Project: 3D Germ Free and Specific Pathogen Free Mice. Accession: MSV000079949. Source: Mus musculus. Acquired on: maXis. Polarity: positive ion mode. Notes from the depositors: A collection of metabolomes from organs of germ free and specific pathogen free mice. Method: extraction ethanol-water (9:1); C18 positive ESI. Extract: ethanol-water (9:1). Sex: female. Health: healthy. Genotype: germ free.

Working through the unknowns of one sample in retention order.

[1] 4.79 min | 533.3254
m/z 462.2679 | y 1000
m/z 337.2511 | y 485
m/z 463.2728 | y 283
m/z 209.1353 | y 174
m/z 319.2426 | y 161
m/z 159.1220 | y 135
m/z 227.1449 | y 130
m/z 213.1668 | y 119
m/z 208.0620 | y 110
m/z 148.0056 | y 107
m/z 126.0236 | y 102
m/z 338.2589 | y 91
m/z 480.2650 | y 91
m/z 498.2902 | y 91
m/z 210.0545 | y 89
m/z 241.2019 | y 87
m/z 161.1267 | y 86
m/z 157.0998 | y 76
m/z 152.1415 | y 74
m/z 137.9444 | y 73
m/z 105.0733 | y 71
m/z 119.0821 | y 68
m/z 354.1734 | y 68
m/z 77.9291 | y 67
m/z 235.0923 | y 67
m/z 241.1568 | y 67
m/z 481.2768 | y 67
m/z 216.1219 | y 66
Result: Likely Taurocholic acid, CC(CCC(=O)NCCS(=O)(=O)O)C1CCC2C3C(O)CC4CC(O)CCC4(C)C3CC(O)C12C or a close isomer (C26H45NO7S, [M+NH4]+). Likely class: Steroids and steroid derivatives.
Peak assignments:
- 105.0733 C5H13S+
- 119.0821 C4H11N2O2+
- 148.0056 C4H6NO3S+
- 208.0620 C13H8N2O+•
- 209.1353 C13H21S+
- 210.0545 C13H8NO2+
- 213.1668 C13H25S+
- 216.1219 C10H18NO4+
- 235.0923 C8H15N2O6+
- 462.2679 C26H40NO4S+
- 498.2902 C26H44NO6S+

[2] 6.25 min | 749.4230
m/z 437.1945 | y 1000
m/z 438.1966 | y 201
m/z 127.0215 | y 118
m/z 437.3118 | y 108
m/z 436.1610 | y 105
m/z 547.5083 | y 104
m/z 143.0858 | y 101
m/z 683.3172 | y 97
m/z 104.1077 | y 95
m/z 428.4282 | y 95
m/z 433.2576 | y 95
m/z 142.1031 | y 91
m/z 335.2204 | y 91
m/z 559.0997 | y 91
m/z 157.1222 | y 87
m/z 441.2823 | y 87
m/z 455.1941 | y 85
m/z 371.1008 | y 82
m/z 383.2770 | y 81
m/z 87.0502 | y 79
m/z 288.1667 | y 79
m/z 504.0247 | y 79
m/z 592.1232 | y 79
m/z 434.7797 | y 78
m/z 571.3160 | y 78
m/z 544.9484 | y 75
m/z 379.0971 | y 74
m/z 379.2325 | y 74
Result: Small ions: 143.0858 C11H11+, 104.1077 C5H14NO+. No confident formula. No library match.

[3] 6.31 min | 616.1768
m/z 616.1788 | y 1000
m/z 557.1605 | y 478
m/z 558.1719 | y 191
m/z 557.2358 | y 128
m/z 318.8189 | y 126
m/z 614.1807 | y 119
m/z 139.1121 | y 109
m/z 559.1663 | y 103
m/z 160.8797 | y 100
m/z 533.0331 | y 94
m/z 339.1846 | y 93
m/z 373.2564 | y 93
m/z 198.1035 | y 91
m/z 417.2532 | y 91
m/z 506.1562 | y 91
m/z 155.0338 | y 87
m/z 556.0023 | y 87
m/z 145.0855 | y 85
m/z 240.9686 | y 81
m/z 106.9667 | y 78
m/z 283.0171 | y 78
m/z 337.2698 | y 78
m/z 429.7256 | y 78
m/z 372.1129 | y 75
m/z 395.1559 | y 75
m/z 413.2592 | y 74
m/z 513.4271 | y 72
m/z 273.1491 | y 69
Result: Small ions: 139.1121 C9H15O+. No confident formula. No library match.

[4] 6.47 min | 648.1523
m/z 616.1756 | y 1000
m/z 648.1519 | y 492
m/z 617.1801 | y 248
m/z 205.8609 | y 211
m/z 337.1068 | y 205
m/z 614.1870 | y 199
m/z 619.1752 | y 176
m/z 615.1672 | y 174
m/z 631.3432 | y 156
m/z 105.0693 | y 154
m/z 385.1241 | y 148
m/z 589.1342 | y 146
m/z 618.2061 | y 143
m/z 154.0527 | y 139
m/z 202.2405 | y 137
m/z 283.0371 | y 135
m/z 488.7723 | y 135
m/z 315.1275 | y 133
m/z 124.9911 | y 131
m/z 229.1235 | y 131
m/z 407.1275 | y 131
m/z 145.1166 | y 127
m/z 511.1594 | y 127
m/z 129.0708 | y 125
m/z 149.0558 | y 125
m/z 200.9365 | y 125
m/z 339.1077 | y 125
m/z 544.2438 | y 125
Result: Small ions: 129.0708 C10H9+, 105.0693 C8H9+. No confident formula. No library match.

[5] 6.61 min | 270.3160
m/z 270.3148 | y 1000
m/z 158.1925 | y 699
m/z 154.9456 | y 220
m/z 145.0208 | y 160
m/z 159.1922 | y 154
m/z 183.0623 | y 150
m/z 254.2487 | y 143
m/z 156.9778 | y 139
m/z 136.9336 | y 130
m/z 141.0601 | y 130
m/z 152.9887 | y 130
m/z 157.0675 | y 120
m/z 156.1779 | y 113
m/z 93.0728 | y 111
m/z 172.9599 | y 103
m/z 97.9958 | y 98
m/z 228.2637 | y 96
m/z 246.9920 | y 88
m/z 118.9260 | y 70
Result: Ion formula probably C18H40N+. A better scan would help confirm this. Some main peaks are unassigned, so the spectrum may be mixed.

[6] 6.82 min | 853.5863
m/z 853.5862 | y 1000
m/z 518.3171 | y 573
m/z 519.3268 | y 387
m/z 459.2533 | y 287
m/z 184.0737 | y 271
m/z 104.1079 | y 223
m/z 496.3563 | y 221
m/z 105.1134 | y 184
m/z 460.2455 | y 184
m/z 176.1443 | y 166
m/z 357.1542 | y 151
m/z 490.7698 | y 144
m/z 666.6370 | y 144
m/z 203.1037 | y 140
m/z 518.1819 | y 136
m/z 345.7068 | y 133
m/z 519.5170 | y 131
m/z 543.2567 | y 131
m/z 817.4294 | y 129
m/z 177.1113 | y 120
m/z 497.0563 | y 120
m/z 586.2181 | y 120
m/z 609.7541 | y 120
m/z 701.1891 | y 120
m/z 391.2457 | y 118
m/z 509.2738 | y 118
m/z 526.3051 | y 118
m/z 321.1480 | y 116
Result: Small ions: 105.1134 C3H13N4+, 104.1079 C5H14NO+. Commonly read as 104.1079 (choline), though other structures fit. No confident formula. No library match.

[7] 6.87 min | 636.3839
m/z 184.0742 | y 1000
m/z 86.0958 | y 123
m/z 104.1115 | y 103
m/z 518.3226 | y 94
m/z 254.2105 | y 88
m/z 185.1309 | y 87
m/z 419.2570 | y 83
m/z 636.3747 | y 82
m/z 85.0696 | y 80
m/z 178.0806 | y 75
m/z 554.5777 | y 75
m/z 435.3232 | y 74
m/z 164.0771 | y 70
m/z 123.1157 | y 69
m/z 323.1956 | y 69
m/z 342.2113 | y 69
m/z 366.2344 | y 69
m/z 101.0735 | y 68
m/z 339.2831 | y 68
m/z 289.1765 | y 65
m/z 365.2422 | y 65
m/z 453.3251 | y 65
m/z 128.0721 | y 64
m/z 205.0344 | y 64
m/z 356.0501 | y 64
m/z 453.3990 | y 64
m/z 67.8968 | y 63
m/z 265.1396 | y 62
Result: Ion formula probably C31H59NO10P+.
Peak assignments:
- 86.0958 C5H12N+
- 184.0742 C5H15NO4P+
- 205.0344 C7H9O7+
- 254.2105 C15H28NO2+
- 419.2570 C21H40O6P+
- 518.3226 C26H49NO7P+

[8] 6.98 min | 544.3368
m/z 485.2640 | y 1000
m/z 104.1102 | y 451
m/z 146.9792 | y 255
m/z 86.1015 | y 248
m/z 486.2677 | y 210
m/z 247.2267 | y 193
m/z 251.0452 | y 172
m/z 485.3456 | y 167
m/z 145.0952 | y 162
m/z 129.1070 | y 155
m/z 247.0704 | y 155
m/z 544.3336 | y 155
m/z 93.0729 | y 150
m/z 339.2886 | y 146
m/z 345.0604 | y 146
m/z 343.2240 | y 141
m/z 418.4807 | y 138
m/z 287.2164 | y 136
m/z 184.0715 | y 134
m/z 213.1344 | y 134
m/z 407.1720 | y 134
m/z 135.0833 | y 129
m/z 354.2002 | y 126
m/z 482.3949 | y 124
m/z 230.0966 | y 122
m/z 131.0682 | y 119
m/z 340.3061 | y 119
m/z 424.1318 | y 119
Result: Ion formula C26H52NNaO7P+; adduct and structure open.

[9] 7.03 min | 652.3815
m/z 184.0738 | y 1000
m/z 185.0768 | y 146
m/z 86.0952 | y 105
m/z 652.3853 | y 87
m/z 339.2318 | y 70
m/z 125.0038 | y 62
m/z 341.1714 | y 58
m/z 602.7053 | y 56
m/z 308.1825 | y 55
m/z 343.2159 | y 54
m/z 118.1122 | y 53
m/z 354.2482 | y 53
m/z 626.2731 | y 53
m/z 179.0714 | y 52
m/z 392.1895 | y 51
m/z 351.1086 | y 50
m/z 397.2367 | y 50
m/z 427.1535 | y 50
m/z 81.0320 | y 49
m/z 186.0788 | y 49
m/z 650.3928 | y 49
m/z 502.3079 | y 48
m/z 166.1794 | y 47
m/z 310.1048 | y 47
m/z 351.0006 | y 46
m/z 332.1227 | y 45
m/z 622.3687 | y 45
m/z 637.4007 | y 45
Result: Ion formula probably C31H59NO11P+.
Peak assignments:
- 184.0738 C5H15NO4P+
- 310.1048 C11H21NO7P+
- 339.2318 C23H31O2+
- 341.1714 C14H30O7P+
- 351.1086 C17H19O8+
- 354.2482 C16H36NO7+
- 397.2367 C18H38O7P+
- 502.3079 C29H45NO4P+
- 622.3687 C30H57NO10P+
- 652.3853 C31H59NO11P+ precursor

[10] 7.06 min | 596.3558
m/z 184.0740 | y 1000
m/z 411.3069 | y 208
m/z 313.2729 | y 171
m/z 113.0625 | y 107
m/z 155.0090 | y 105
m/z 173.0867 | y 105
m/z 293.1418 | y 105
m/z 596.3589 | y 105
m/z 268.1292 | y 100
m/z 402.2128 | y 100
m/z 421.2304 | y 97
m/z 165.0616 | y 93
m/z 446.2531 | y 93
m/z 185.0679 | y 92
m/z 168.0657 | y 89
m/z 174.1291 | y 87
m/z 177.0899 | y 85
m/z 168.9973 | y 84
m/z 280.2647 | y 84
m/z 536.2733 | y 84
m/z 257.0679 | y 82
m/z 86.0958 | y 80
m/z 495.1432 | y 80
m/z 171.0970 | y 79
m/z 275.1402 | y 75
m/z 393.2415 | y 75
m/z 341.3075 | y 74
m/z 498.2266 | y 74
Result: Ion formula probably C28H55NO10P+. Likely class: Glycerophospholipids.
Peak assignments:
- 86.0958 C5H12N+
- 168.0657 C8H10NO3+
- 177.0899 C11H13O2+
- 184.0740 C5H15NO4P+
- 268.1292 C10H23NO5P+
- 275.1402 C13H24O4P+
- 280.2647 C18H34NO+
- 293.1418 C19H19NO2+•
- 313.2729 C19H37O3+
- 393.2415 C19H38O6P+
- 596.3589 C28H55NO10P+ precursor

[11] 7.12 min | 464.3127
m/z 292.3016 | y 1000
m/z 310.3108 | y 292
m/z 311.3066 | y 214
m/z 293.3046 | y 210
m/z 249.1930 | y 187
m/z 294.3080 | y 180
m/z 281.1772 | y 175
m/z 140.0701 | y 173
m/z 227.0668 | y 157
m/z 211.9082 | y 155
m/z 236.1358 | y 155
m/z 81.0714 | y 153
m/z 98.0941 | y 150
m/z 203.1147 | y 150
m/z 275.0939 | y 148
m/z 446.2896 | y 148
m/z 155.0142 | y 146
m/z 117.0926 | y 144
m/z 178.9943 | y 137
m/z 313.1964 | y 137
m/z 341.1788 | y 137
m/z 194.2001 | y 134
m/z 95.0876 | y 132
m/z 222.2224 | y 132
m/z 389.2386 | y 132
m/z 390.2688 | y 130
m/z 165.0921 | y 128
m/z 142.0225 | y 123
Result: Ion formula C23H47NO6P+; adduct and structure open. A better scan would help confirm this.

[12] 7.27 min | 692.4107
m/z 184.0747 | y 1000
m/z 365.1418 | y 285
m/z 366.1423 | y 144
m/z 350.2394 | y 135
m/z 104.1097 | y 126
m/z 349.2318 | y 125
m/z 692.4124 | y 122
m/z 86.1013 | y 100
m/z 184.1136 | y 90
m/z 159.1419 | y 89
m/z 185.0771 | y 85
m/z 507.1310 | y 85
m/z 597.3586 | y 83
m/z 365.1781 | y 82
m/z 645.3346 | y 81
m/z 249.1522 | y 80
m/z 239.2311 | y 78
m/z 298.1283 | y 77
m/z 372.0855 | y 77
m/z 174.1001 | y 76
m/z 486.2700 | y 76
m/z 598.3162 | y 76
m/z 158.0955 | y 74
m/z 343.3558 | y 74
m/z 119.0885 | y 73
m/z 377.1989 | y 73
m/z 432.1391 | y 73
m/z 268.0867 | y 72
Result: Probably PC 26:3;O3, C34H62NO11P, as [M+H]+. A better scan would help confirm this.
Peak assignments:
- 158.0955 C11H12N+
- 184.0747 C12H10NO+
- 298.1283 C14H20NO6+
- 343.3558 C22H47O2+
- 597.3586 C32H54O8P+
- 692.4124 C34H63NO11P+ precursor

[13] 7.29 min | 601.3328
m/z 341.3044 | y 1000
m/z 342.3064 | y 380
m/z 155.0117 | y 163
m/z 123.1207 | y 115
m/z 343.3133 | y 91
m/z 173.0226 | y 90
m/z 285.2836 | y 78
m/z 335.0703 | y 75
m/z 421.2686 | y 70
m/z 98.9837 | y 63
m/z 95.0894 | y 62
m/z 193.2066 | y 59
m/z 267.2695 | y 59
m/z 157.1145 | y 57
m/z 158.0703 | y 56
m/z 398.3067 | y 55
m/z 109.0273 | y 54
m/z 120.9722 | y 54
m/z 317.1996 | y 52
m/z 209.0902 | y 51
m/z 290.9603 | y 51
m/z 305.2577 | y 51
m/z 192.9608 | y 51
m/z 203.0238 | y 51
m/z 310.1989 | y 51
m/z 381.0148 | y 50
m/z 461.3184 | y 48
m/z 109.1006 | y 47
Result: Probably LPI 18:0, C27H53O12P, as [M+H]+.
Peak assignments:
- 98.9837 H4O4P+
- 109.1006 C8H13+
- 192.9608 C4HO9+
- 267.2695 C18H35O+
- 341.3044 C21H41O3+

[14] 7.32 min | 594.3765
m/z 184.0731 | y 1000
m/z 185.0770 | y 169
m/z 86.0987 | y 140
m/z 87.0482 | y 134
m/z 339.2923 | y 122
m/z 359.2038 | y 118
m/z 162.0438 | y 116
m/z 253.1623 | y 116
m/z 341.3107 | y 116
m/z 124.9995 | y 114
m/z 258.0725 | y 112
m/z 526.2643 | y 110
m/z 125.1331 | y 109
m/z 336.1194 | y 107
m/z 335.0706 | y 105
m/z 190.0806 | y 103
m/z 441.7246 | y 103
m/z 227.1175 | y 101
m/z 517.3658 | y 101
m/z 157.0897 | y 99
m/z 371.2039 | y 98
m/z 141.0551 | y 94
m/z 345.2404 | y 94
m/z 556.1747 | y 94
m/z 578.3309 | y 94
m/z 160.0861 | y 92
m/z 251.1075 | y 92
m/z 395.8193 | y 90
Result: Ion formula probably C29H57NO9P+. A better scan would help confirm this.
Peak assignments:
- 124.9995 C2H6O4P+
- 125.1331 C9H17+
- 141.0551 C7H9O3+
- 184.0731 C5H15NO4P+
- 251.1075 C17H15O2+
- 258.0725 C7H17NO7P+
- 336.1194 C13H23NO7P+
- 517.3658 C28H54O6P+

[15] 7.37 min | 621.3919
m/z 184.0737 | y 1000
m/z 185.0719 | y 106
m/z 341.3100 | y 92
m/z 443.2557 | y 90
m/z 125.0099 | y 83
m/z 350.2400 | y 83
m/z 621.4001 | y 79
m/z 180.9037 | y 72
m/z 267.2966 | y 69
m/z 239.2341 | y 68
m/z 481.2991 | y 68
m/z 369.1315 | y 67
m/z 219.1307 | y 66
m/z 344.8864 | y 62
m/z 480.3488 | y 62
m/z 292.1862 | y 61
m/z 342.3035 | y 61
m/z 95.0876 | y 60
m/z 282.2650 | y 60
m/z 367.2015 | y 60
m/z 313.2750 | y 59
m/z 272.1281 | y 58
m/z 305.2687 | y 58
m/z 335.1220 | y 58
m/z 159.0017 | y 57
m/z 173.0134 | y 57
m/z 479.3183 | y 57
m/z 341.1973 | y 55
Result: No confident formula. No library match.

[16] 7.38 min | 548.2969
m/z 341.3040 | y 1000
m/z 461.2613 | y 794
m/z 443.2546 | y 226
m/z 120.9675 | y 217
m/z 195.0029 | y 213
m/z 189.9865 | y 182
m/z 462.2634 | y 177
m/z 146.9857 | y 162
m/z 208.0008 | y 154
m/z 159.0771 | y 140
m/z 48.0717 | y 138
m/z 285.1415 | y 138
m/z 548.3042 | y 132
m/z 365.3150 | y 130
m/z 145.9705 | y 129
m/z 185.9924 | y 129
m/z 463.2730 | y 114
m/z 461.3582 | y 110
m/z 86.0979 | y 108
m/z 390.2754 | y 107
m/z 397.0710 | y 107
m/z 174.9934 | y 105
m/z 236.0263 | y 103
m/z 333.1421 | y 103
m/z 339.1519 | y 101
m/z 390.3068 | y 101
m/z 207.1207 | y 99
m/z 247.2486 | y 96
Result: Tentatively the lipid LPS 18:0 (C24H48NO9P, [M+Na]+).
Peak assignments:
- 145.9705 CHNNaO6+
- 185.9924 C4H6NNaO4P+
- 189.9865 C3H6NNaO5P+
- 195.0029 C3H9NaO6P+
- 341.3040 C21H41O3+

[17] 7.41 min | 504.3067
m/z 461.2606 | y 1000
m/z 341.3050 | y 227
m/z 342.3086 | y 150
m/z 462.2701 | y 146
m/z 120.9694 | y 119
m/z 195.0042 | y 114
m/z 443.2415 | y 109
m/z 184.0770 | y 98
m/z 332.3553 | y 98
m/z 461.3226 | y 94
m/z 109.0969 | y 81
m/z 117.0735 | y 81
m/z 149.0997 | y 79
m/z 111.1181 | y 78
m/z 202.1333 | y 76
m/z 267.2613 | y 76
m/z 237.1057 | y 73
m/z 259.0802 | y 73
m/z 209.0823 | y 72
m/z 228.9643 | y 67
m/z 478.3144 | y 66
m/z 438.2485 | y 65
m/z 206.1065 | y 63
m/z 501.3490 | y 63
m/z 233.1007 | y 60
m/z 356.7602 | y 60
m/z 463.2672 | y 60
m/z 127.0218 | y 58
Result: Ion formula probably C23H48NNaO7P+.

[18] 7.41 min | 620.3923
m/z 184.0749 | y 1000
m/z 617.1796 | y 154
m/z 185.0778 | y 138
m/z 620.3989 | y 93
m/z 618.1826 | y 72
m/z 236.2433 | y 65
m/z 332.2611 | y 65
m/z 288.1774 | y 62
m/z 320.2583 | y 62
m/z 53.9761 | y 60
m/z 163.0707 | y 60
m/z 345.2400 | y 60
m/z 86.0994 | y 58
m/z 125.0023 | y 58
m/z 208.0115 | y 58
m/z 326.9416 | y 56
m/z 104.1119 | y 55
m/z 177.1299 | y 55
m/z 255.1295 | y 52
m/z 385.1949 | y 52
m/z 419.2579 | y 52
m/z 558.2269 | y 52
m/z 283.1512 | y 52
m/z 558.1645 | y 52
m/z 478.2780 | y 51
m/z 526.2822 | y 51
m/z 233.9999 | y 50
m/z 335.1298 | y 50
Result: Ion formula probably C31H59NO9P+.
Peak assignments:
- 184.0749 C12H10NO+
- 233.9999 C3H9NO9P+
- 320.2583 C20H34NO2+
- 419.2579 C21H40O6P+
- 620.3989 C31H59NO9P+ precursor

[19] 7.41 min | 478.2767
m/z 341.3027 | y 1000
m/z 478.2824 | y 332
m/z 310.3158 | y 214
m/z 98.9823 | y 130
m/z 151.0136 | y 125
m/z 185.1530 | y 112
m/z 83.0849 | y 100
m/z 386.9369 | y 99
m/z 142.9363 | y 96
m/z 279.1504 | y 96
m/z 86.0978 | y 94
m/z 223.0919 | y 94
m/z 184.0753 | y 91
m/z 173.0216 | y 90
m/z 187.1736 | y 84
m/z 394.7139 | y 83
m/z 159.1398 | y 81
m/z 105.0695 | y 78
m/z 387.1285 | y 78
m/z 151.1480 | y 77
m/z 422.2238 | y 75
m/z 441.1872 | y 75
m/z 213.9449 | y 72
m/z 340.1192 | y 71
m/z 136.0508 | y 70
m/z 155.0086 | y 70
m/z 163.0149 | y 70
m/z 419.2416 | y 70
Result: Small ions: 151.1480 C11H19+, 105.0695 C8H9+, 83.0849 C6H11+. No confident formula. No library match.
